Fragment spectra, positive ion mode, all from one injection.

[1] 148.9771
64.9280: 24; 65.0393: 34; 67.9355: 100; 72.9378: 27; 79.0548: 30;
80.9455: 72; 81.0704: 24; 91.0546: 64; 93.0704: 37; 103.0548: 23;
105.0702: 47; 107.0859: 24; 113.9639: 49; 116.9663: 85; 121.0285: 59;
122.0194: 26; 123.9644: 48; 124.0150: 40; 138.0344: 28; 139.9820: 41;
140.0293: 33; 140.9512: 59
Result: No confident formula. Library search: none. Eluted at 6.7 min.

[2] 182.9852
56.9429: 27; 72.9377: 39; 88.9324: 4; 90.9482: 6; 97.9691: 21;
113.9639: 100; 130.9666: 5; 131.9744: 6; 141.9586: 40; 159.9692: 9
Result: Reads as inorganic or metal-containing ion. Eluted at 6.8 min.

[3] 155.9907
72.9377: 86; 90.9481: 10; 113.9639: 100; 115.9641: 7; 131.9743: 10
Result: Reads as inorganic or metal-containing ion. Eluted at 6.7 min.

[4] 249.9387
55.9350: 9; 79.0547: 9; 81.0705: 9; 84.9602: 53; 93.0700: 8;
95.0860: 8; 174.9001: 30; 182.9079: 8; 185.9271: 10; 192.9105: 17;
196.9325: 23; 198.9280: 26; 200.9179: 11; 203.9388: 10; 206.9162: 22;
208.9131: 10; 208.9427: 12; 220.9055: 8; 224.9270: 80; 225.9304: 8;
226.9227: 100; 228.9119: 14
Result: Reads as inorganic or metal-containing ion. Eluted at 6.7 min.

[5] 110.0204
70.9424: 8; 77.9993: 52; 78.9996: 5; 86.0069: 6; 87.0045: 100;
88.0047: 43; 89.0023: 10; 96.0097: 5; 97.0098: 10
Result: Probably not a sample metabolite as such: magnesium adduct ion, MgC2H4N3O+. Eluted at 6.7 min.

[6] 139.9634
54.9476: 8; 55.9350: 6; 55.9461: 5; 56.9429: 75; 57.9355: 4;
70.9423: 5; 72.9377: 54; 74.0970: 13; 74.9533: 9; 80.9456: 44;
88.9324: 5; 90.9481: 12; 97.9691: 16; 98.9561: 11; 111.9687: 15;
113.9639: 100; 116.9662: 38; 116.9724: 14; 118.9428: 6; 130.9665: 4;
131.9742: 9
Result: Reads as inorganic or metal-containing ion. Eluted at 6.7 min.

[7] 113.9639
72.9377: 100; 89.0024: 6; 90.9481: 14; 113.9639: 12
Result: Reads as inorganic or metal-containing ion. Eluted at 6.8 min.

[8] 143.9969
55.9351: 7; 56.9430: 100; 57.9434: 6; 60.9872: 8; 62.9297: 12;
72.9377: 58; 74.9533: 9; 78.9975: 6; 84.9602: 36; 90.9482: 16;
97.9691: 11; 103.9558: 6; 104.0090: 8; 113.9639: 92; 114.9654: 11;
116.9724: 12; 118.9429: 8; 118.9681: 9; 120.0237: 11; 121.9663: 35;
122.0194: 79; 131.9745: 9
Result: Reads as inorganic or metal-containing ion. Eluted at 6.7 min.

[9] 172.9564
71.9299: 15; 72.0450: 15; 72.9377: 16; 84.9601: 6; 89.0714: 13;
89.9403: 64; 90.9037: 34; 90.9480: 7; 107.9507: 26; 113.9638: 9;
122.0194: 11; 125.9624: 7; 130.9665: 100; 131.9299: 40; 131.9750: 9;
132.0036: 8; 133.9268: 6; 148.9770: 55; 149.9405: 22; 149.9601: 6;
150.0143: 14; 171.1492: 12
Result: Reads as inorganic or metal-containing ion. Eluted at 6.8 min.

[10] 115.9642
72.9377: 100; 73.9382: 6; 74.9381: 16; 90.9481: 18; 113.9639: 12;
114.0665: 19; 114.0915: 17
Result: Reads as inorganic or metal-containing ion. A better scan would help confirm this. Eluted at 6.8 min.

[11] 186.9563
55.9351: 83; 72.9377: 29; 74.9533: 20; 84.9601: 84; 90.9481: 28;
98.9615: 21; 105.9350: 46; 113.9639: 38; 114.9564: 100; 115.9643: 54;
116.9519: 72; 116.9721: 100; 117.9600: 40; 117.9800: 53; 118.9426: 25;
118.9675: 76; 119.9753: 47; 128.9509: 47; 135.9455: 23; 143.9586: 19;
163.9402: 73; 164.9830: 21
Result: Reads as inorganic or metal-containing ion. Eluted at 6.7 min.

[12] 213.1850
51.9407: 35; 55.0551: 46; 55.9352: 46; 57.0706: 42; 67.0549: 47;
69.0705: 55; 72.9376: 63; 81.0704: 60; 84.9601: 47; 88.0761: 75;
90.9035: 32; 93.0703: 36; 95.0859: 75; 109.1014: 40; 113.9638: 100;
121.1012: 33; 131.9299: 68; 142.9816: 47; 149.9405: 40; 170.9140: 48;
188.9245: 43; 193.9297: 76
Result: Ion formula probably C13H25O2+. Much of the strong signal is not assigned to this ion. Eluted at 6.8 min.

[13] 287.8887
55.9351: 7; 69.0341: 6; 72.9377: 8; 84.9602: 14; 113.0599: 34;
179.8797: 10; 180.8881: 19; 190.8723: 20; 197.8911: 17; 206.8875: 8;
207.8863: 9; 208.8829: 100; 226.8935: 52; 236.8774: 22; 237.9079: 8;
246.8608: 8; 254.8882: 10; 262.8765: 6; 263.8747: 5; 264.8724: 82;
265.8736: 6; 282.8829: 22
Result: Reads as inorganic or metal-containing ion. Eluted at 6.7 min.

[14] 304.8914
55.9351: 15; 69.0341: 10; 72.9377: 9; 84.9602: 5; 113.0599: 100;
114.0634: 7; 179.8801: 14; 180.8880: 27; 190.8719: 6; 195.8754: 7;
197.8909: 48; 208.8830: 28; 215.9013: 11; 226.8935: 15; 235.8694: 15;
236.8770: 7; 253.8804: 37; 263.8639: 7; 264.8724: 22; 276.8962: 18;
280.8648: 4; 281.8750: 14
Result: Reads as inorganic or metal-containing ion. Eluted at 6.7 min.

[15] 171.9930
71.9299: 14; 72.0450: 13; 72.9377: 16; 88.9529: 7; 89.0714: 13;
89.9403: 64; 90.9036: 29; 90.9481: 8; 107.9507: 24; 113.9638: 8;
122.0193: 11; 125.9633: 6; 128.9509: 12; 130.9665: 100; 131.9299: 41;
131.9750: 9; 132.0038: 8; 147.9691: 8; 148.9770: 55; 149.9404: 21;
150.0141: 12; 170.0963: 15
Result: Reads as inorganic or metal-containing ion. Eluted at 6.7 min.

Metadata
Instrument: Q Exactive
Run type: blank
Method: C8 column, positive mode, Q Exactive
Study: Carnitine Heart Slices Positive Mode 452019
